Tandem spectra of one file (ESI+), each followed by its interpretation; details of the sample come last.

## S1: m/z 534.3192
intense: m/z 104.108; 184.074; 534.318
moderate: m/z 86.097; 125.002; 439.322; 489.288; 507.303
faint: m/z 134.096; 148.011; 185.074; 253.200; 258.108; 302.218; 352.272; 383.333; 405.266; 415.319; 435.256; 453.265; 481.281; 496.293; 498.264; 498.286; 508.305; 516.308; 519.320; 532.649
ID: Probably PC 18:2, C26H48NO8P, as [M+H]+. (p = 0.81). Elutes at 7.0 min.
Annotated peaks: 534.318: precursor | 516.308: C26H47NO7P+ (H2O lost) | 453.265: C21H42O8P+ (C5H7N lost) | 184.074: C5H15NO4P+ | 104.108: C5H14NO+ | 86.097: C5H12N+

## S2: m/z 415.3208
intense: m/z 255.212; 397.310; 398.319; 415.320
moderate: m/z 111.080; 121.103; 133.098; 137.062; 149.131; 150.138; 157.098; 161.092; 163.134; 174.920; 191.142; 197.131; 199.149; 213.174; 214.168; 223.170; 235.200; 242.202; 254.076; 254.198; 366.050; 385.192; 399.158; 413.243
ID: Ion C27H43O3+, likely [M+H]+ of C27H42O3; structure open. (p = 0.78). Elutes at 7.0 min.
Possible structures for C27H42O3 [M+H]+ (probability): delta7-Dafachronic acid, CC(CCCC(C)C1CCC2C3=CCC4CC(=O)CCC4(C)C3CCC21C)C(=O)O: 14% | something else: 86%
Annotated peaks: 415.320: precursor | 398.319: C27H42O2+• | 397.310: C27H41O2+ (H2O lost) | 255.212: C19H27+ | 223.170: C14H23O2+ | 199.149: C15H19+ | 163.134: C8H19O3+

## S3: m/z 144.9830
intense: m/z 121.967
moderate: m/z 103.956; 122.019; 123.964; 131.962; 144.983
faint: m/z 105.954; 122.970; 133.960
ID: Likely inorganic or metal-containing ion. A better scan would help confirm this. (p = 0.70). Elutes at 7.0 min.

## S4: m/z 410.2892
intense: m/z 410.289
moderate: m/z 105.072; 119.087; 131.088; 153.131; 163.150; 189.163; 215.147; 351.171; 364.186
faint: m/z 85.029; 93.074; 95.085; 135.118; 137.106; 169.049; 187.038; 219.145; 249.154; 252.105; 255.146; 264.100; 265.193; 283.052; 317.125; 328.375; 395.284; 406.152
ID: Tentative composition C23H40NO5+. Elutes at 7.0 min.

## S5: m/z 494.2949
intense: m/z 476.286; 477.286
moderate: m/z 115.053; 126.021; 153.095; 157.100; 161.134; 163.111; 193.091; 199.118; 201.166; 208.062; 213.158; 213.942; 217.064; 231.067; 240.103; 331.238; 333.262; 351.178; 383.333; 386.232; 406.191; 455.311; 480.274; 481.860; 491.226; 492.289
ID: Losses from the precursor: H2O to 476.286. Low-mass fragments fit 161.134 C12H17+. Elutes at 7.1 min.

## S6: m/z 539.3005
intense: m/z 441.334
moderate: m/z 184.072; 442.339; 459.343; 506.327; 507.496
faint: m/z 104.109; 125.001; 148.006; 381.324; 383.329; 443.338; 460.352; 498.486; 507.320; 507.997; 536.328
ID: Tentative composition C27H48NaO7S+. A better scan would help confirm this. (p = 0.82). Elutes at 7.1 min.
Annotated peaks: 441.334: C27H46NaO3+ (H2O4S lost)

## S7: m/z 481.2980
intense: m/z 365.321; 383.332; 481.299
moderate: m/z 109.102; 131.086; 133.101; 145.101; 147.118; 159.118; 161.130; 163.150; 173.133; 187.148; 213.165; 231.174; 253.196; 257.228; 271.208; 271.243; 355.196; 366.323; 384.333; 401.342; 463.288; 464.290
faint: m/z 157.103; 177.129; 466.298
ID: Ion C27H45O5S+, likely [M+H-2H2O]+ of C27H48O7S; structure open. Likely class: Steroids and steroid derivatives. (p = 0.79). Elutes at 7.1 min.
Annotated peaks: 481.299: precursor | 463.288: C27H43O4S+ (H2O lost) | 401.342: C27H45O2+ (SO3 lost) | 383.332: C27H43O+ (H2O4S lost) | 355.196: C19H31O4S+ | 271.243: C20H31+ | 271.208: C19H27O+ | 257.228: C19H29+ | 253.196: C19H25+ | 231.174: C16H23O+ | 213.165: C16H21+ | 187.148: C14H19+ | 177.129: C12H17O+ | 173.133: C13H17+ | 163.150: C12H19+ | 159.118: C12H15+ | 157.103: C12H13+ | 147.118: C11H15+ | 133.101: C10H13+ | 131.086: C10H11+ | 109.102: C8H13+

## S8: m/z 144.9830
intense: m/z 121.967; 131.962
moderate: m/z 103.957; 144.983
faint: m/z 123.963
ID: Probably not a sample metabolite as such: iron adduct ion, FeC3H7NO2+. A better scan would help confirm this. (p = 0.88). Elutes at 7.1 min.

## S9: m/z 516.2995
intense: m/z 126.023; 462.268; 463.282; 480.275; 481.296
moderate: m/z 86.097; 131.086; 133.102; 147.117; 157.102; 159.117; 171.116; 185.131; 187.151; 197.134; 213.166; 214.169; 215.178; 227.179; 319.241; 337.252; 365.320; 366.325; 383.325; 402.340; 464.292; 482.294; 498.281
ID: Ion C26H46NO7S+, likely [M+H]+ of C26H45NO7S; structure open. Elutes at 7.2 min.

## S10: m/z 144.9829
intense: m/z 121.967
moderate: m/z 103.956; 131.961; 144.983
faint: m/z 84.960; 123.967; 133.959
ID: Probably not a sample metabolite as such: iron adduct ion, FeC3H7NO2+. A better scan would help confirm this. (p = 0.93). Elutes at 7.2 min.

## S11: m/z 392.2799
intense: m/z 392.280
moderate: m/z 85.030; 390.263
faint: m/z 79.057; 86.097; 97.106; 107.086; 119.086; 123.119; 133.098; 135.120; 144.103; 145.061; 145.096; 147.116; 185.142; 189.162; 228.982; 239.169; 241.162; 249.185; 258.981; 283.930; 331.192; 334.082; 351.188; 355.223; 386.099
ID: Ion C23H38NO4+, likely [M+H]+ of C23H37NO4; structure open. Elutes at 7.2 min.

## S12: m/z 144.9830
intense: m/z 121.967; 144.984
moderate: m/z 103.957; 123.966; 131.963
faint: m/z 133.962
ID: Probably not a sample metabolite as such: iron adduct ion, FeC3H7NO2+. A better scan would help confirm this. (p = 0.93). Elutes at 7.2 min.

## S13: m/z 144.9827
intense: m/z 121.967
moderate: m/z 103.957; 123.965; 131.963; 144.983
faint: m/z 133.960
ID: Probably not a sample metabolite as such: iron adduct ion, FeC3H7NO2+. A better scan would help confirm this. (p = 0.93). Elutes at 7.2 min.

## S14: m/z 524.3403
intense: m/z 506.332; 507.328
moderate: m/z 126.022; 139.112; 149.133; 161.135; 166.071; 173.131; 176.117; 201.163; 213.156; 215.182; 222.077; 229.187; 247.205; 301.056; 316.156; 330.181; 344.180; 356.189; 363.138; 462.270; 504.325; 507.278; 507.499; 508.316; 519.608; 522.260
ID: Ion formula C29H50NO5S+; adduct and structure open. Elutes at 7.2 min.

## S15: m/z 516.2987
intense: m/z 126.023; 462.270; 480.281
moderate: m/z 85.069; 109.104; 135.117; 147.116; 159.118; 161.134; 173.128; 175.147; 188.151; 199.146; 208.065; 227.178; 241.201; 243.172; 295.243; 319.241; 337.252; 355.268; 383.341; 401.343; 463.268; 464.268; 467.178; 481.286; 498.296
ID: [M+H]+ of C26H45NO7S; probably taurohyocholic acid, CC(CCC(=O)NCCS(=O)(=O)O)C1CCC2C3C(O)C(O)C4CC(O)CCC4(C)C3CCC12C or a near isomer. Likely class: Steroids and steroid derivatives. (p = 0.90). Elutes at 7.2 min.
Possible structures for C26H45NO7S [M+H]+ (probability): taurohyocholic acid, CC(CCC(=O)NCCS(=O)(=O)O)C1CCC2C3C(O)C(O)C4CC(O)CCC4(C)C3CCC12C: 36% | CC(CCC(=O)NCCS(=O)(=O)O)C1CCC2C3CC(O)C4CC(O)CCC4(C)C3CC(O)C12C: 7% | CC(CCC(=O)NCCS(=O)(=O)O)C1CCC2C3(O)CCC4CC(O)CCC4(C)C3CC(O)C12C: 5% | something else: 52%
Annotated peaks: 480.281: C26H42NO5S+ (2 H2O lost) | 464.268: C22H42NO7S+ (C4H4 lost) | 462.270: C26H40NO4S+ (3 H2O lost) | 355.268: C21H39O2S+ | 337.252: C24H33O+ | 241.201: C15H29S+ | 208.065: C7H14NO4S+ | 159.118: C12H15+ | 135.117: C10H15+ | 126.023: C2H8NO3S+

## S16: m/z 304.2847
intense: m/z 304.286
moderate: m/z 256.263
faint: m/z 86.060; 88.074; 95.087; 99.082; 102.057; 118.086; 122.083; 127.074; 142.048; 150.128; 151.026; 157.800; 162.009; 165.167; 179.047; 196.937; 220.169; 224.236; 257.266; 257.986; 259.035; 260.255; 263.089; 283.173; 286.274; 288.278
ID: Tentative composition C17H38NO3+. A better scan would help confirm this. (p = 0.87). Elutes at 7.3 min.
Annotated peaks: 304.286: precursor | 286.274: C17H36NO2+ (H2O lost) | 256.263: C16H34NO+ (CH4O2 lost) | 150.128: C10H16N+ | 86.060: C4H8NO+

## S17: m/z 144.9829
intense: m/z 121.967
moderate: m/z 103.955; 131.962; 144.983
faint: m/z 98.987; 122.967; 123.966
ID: Probably not a sample metabolite as such: iron adduct ion, FeC3H7NO2+. A better scan would help confirm this. (p = 0.92). Elutes at 7.3 min.

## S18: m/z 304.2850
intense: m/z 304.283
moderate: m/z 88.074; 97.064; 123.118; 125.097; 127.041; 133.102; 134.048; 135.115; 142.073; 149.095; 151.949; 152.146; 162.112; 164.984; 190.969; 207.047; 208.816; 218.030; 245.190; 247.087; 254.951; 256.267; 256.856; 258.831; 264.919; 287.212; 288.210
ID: Unassigned. Elutes at 7.3 min.

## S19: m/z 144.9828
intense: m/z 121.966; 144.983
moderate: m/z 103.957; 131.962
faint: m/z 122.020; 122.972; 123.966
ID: Likely inorganic or metal-containing ion. A better scan would help confirm this. (p = 0.75). Elutes at 7.3 min.

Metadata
Source: Mus musculus
Mass spectrometer: maXis 4G
Preparation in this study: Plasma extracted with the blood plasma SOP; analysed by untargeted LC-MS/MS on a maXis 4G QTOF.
This injection: group: germ-free mouse
Study: Nobel twin study blood plasma
MassIVE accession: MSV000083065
